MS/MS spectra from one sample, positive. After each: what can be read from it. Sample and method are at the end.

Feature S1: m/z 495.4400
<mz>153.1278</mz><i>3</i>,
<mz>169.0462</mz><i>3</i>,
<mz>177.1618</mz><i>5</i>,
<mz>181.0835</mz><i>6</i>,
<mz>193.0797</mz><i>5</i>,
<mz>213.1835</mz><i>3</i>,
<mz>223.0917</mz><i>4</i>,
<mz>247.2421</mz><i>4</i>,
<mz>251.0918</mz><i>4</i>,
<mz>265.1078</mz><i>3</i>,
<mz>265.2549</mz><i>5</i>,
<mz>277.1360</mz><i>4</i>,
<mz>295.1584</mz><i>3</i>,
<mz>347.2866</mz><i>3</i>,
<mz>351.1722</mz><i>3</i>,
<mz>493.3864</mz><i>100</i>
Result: Ion formula probably C31H59O4+. Some main peaks are unassigned, so the spectrum may be mixed. tR 6.2 min.

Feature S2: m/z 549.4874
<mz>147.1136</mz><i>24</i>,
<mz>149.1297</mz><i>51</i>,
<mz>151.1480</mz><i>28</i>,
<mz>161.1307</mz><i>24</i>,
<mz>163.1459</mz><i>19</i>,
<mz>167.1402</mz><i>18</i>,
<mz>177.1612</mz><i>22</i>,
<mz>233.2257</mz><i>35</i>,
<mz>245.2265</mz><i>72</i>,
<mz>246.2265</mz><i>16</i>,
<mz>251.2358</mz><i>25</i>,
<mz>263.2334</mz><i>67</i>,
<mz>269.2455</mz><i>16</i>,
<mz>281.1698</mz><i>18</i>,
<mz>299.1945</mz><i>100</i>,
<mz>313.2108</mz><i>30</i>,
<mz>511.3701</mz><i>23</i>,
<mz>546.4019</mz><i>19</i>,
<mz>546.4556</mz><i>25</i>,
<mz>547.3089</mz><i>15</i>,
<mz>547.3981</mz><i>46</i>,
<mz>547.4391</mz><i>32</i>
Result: Composition C35H65O4+; not identified further. tR 6.9 min.
Annotated peaks: m/z 149.1297 C11H17+; m/z 151.1480 C11H19+; m/z 161.1307 C12H17+; m/z 163.1459 C12H19+; m/z 167.1402 C11H19O+; m/z 177.1612 C13H21+; m/z 233.2257 C17H29+; m/z 245.2265 C18H29+; m/z 251.2358 C17H31O+; m/z 263.2334 C18H31O+; m/z 269.2455 C17H33O2+; m/z 281.1698 C16H25O4+

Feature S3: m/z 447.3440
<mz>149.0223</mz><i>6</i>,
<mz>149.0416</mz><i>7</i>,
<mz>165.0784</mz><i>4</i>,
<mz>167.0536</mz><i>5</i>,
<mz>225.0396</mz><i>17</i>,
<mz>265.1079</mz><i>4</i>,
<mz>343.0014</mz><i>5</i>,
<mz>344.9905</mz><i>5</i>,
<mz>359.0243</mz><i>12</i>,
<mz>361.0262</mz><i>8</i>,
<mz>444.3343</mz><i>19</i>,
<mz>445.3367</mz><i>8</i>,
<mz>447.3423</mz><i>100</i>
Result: Reads as siloxane background ion. tR 6.7 min.

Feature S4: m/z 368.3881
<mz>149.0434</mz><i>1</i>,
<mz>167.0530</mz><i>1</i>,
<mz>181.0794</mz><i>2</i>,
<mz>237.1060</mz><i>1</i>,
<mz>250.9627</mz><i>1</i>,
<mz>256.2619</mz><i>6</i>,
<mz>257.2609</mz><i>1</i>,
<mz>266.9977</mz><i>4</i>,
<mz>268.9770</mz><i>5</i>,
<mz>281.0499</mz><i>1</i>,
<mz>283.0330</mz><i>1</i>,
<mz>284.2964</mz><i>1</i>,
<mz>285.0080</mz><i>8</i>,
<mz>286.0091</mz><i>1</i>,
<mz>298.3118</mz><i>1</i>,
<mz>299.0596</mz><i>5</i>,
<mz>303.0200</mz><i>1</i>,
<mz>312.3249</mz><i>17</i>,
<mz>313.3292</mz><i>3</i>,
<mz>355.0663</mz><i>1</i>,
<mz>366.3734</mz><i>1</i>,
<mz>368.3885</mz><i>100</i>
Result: Ion formula probably C24H50NO+. tR 6.8 min.

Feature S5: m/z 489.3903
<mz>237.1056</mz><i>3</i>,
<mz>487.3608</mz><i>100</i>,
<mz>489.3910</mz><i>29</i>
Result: Composition C29H54NaO4+; not identified further. Another ion of the same compound would help confirm this. Some main peaks are unassigned, so the spectrum may be mixed. tR 6.9 min.

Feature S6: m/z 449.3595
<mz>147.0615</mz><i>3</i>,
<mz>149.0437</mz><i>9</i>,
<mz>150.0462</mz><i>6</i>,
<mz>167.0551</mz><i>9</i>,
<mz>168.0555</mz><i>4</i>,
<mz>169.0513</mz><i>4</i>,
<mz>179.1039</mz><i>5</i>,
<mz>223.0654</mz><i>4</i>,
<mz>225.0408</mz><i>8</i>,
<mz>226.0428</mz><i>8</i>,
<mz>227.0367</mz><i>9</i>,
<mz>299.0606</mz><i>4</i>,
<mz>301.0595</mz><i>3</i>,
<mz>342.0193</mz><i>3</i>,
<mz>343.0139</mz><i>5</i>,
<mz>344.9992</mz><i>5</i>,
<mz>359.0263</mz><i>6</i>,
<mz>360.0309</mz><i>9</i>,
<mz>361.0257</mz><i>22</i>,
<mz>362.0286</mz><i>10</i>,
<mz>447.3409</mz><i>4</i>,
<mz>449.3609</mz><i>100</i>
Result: Composition C26H50NaO4+; not identified further. Another ion of the same compound would help confirm this. tR 6.6 min.

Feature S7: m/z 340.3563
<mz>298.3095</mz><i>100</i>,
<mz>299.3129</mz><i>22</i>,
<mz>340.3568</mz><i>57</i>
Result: Likely formula C22H45NO ([M+H]+, ion C22H46NO+). tR 6.2 min.
Candidates for C22H45NO [M+H]+, with the chance of each: N-hexylhexadecanamide, CCCCCCCCCCCCCCCC(=O)NCCCCCC, p=0.13; none of these, p=0.87
Annotated peaks: m/z 298.3095 C19H40NO+ (C3H6 lost); m/z 340.3568 C22H46NO+ (precursor)

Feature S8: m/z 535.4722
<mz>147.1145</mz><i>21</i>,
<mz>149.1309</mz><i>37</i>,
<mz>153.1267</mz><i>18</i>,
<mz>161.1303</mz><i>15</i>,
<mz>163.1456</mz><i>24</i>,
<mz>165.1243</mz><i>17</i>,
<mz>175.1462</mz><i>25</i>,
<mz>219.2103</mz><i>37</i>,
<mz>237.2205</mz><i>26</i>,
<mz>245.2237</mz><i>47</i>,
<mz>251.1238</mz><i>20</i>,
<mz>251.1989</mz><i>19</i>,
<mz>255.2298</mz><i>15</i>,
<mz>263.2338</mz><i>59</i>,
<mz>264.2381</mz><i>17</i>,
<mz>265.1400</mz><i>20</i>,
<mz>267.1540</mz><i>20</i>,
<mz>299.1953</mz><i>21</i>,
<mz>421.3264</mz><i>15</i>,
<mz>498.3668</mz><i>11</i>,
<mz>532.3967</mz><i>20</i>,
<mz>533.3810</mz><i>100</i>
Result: Composition C34H63O4+; not identified further. Class: Fatty Acyls. tR 6.7 min.
Annotated peaks: m/z 147.1145 C11H15+; m/z 149.1309 C11H17+; m/z 153.1267 C10H17O+; m/z 161.1303 C12H17+; m/z 163.1456 C12H19+; m/z 165.1243 C11H17O+; m/z 175.1462 C13H19+; m/z 219.2103 C16H27+; m/z 237.2205 C16H29O+; m/z 245.2237 C18H29+; m/z 251.1989 C16H27O2+; m/z 255.2298 C16H31O2+; m/z 263.2338 C18H31O+; m/z 421.3264 C26H45O4+ (C8H18 lost)

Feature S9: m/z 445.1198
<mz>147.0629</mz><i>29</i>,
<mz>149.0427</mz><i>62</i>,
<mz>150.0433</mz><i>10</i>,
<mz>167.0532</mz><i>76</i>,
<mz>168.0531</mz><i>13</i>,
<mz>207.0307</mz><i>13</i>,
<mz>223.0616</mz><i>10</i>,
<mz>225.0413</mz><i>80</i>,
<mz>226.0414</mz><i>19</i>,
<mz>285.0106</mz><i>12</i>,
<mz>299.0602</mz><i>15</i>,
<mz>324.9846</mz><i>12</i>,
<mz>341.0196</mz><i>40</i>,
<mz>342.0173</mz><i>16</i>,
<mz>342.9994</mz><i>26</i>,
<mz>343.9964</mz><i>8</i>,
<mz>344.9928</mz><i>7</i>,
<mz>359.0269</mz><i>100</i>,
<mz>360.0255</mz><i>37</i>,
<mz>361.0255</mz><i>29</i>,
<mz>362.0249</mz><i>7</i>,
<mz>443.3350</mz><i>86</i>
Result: Reads as siloxane background ion. tR 6.6 min.

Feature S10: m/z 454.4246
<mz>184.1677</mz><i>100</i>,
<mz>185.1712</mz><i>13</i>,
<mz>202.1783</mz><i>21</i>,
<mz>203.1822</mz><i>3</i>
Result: Likely formula C28H55NO3 ([M+H]+, ion C28H56NO3+). Class: Fatty Acyls. tR 6.5 min.
Candidates for C28H55NO3 [M+H]+, with the chance of each: CCCCCCCCCCCCCCCCC(=O)NCCCCCCCCCCC(=O)O (in silico), p=0.18; none of these, p=0.82
Annotated peaks: m/z 184.1677 C11H22NO+; m/z 202.1783 C11H24NO2+

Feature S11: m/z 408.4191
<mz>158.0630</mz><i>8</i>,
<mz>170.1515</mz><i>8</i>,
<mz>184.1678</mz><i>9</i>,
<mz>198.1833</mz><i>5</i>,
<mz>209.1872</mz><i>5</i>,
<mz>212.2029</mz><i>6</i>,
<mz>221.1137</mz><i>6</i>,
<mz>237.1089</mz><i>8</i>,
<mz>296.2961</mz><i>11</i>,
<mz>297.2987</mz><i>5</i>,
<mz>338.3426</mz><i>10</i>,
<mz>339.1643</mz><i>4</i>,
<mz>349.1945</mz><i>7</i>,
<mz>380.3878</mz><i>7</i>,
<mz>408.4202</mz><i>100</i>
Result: Composition C27H54NO+; not identified further. A better scan would help confirm this. tR 6.9 min.

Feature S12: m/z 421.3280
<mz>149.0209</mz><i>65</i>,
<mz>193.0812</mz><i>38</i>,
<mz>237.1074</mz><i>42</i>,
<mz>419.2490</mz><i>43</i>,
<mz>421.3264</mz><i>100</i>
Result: Ion formula probably C24H46NaO4+. Another ion of the same compound would help confirm this. tR 6.5 min.

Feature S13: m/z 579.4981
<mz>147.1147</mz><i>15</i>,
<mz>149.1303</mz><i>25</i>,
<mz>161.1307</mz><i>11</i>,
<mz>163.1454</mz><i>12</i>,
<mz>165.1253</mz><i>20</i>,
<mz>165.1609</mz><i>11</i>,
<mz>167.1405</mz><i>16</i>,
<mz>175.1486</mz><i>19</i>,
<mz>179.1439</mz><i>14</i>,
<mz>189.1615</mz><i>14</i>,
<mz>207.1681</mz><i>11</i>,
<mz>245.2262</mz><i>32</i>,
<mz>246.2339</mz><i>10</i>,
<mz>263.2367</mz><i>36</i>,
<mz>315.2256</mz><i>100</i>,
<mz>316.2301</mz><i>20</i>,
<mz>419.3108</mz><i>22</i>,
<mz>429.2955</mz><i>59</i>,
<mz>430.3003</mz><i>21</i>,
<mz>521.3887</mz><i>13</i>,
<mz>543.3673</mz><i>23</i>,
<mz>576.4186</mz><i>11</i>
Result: Likely formula C36H66O5 ([M+H]+, ion C36H67O5+). tR 6.4 min.

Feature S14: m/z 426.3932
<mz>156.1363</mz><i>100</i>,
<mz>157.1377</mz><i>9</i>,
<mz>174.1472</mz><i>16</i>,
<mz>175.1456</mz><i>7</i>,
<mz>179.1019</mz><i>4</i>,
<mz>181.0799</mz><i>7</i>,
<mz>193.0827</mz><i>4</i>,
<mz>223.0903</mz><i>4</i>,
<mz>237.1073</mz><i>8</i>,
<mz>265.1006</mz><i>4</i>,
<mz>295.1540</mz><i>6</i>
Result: Ion formula probably C26H52NO3+. tR 6.3 min.
Annotated peaks: m/z 156.1363 C9H18NO+; m/z 174.1472 C9H20NO2+; m/z 175.1456 C13H19+

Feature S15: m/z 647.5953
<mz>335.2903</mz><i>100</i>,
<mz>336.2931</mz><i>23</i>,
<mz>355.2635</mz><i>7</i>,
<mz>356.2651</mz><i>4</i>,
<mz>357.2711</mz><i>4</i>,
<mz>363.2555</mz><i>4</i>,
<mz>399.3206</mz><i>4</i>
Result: Ion formula probably C40H80NaO4+. tR 6.8 min.

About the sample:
Mass spectrometer: maXis
This injection: method: LC-MS/MS, maXis Q-ToF, positive mode; run type: standard; material: synthetic acyl ester mixture with fatty acid C17:0
Dataset: Synthetic mixtures of acyl esters
Tags: acyl esters, lipid
MassIVE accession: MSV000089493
